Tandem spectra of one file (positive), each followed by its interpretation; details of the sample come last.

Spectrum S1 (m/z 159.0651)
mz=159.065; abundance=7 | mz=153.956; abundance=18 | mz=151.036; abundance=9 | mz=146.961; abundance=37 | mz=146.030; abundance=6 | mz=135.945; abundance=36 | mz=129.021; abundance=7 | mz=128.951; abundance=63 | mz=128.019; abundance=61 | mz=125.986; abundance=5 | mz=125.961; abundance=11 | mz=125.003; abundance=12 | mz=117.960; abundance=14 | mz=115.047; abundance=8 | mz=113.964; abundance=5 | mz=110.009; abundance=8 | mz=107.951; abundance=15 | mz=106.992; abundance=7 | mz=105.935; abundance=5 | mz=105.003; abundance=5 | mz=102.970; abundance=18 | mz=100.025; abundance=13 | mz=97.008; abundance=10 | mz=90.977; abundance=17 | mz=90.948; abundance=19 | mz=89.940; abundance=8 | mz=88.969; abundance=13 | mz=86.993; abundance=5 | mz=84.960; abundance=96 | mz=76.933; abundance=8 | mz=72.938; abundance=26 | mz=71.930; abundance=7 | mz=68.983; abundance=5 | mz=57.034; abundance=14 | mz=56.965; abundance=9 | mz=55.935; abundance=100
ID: Ion formula probably C7H11O4+. This spectrum alone may not be enough to confirm it. Much of the strong signal is not assigned to this ion. Retention 232 s.

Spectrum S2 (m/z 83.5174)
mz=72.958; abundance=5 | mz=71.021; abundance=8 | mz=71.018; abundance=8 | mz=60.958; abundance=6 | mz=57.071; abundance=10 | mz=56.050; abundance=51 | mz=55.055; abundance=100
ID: Formula: undetermined. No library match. Retention 209 s.

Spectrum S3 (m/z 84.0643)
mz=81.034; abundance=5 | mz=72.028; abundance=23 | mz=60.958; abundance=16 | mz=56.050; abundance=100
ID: Formula: undetermined. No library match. Retention 108 s.

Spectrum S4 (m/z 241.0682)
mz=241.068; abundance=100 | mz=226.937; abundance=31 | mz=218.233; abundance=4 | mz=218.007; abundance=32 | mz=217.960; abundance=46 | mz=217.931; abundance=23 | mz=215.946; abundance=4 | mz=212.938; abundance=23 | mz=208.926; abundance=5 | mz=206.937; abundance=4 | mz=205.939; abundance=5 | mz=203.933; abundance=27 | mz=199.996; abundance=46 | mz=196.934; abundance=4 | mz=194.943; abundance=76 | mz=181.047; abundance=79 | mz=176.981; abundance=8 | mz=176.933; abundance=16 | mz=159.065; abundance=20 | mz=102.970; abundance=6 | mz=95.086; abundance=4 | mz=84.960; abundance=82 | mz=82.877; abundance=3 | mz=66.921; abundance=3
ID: The ion is C9H14NaO6+. Much of the strong signal is not assigned to this ion. Retention 105 s.

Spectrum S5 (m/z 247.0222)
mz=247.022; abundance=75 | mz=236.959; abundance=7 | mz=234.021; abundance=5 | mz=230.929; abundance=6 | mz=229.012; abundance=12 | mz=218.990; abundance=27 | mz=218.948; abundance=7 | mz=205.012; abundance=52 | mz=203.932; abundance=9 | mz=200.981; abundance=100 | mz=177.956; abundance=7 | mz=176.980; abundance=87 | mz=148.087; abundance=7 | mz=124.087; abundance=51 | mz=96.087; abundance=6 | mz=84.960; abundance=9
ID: Reads as inorganic or metal-containing ion. Estimated probability 0.80. Retention 106 s.

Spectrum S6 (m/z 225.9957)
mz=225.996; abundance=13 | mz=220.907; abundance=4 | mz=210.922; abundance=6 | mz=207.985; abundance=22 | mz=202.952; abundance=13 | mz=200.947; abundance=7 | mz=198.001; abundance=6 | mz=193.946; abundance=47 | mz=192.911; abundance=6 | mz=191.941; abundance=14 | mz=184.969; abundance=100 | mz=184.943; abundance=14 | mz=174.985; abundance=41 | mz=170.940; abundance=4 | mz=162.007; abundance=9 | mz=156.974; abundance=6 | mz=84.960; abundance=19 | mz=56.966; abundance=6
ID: Reads as inorganic or metal-containing ion. Estimated probability 0.80. Retention 184 s.

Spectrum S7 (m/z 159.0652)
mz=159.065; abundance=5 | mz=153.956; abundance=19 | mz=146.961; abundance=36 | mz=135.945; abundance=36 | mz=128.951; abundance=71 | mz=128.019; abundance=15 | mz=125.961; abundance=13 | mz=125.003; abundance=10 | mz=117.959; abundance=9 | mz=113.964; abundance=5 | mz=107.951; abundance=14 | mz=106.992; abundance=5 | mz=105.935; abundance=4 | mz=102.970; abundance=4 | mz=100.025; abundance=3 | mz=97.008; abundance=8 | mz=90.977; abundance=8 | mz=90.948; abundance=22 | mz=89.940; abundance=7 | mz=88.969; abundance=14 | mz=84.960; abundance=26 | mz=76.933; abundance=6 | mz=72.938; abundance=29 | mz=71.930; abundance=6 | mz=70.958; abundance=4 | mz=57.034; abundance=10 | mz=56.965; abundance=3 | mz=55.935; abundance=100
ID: Ion formula probably C7H11O4+. A better scan would help confirm this. Much of the strong signal is not assigned to this ion. Retention 141 s.

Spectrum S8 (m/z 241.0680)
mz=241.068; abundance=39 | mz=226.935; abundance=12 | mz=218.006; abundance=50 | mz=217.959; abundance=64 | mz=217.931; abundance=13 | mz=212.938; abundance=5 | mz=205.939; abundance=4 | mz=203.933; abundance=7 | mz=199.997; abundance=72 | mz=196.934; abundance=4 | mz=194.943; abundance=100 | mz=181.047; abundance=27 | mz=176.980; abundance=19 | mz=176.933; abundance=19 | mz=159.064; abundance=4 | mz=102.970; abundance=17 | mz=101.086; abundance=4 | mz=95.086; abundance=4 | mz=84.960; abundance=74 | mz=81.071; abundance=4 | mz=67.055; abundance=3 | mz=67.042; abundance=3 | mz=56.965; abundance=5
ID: The ion is C9H14NaO6+. Much of the strong signal is not assigned to this ion. Retention 151 s.

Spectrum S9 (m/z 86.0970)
mz=86.097; abundance=100; id=precursor | mz=69.070; abundance=28; id=C5H9+ | mz=69.034; abundance=15 | mz=68.050; abundance=2 | mz=58.066; abundance=9; id=C3H8N+ | mz=57.924; abundance=1 | mz=57.058; abundance=2
ID: Ion C5H12N+, likely [M+H]+ of C5H11N; structure open. Estimated probability 0.90. Retention 229 s.
Chance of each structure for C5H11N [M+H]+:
Piperidine, C1CCNCC1 (41%)
3-methylbutan-1-imine, CC(C)CC=N (10%)
2-methylbutan-1-imine, CCC(C)C=N (4%)
none of these (45%)

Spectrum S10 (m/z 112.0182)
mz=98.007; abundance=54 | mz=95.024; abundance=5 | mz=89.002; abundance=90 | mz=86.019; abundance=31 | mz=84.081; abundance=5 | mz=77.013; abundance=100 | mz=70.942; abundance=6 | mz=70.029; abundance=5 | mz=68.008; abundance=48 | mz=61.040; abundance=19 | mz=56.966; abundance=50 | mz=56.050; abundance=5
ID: Formula: undetermined. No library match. Retention 207 s.

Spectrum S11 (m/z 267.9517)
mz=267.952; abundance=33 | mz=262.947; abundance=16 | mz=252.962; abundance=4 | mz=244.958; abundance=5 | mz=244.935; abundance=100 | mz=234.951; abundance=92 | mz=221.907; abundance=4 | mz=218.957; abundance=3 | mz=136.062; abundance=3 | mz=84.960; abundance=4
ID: Reads as inorganic or metal-containing ion. Estimated probability 0.80. Retention 139 s.

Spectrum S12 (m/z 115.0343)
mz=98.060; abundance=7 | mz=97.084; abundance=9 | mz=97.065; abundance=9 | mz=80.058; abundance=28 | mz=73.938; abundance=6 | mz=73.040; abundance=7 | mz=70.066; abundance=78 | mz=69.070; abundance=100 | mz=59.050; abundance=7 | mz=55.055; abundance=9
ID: Low-mass fragments fit 55.055 C4H7+. Formula: undetermined. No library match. Retention 237 s.

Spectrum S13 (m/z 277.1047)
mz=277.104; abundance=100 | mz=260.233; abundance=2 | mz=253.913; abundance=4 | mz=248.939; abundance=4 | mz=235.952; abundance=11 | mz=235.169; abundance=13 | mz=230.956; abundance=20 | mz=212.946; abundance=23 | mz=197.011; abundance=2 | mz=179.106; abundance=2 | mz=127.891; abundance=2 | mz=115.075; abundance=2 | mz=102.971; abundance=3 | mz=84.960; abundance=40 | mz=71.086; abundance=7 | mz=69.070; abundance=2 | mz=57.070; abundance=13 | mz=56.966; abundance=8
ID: Low-mass fragments fit 71.086 C5H11+, 69.070 C5H9+, 57.070 C4H9+. Formula: undetermined. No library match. Retention 227 s.

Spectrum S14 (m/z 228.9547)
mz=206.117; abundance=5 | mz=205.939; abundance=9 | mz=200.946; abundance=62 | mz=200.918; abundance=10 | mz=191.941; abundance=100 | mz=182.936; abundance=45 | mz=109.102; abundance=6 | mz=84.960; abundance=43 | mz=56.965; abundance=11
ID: Reads as inorganic or metal-containing ion. Estimated probability 0.80. Retention 139 s.

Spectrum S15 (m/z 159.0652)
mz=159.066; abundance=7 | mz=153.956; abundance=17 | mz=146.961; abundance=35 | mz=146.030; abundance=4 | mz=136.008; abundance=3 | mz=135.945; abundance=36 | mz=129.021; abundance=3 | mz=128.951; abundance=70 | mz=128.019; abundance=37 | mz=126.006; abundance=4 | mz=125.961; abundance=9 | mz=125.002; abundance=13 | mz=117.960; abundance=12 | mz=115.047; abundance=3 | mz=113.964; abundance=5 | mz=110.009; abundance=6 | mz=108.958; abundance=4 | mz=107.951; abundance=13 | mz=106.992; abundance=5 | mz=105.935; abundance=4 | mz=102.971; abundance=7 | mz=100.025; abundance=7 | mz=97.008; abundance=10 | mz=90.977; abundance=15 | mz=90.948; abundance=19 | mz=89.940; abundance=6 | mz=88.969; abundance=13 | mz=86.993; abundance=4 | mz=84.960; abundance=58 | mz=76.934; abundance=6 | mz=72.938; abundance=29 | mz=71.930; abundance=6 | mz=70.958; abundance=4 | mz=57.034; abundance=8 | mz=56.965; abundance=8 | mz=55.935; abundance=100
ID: Ion formula probably C7H11O4+. This spectrum alone may not be enough to confirm it. Much of the strong signal is not assigned to this ion. Retention 185 s.

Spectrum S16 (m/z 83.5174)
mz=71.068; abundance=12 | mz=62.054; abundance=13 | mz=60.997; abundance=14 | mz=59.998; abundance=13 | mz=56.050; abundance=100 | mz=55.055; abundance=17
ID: Formula: undetermined. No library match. Retention 238 s.

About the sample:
Acquired on: Q Exactive Plus
State: OK
Setting: city: Newalla
Material: backyard soil
Extract: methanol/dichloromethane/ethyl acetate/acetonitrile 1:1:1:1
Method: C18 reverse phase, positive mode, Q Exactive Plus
Data set: Universtiy of Oklahoma USA soils 2019
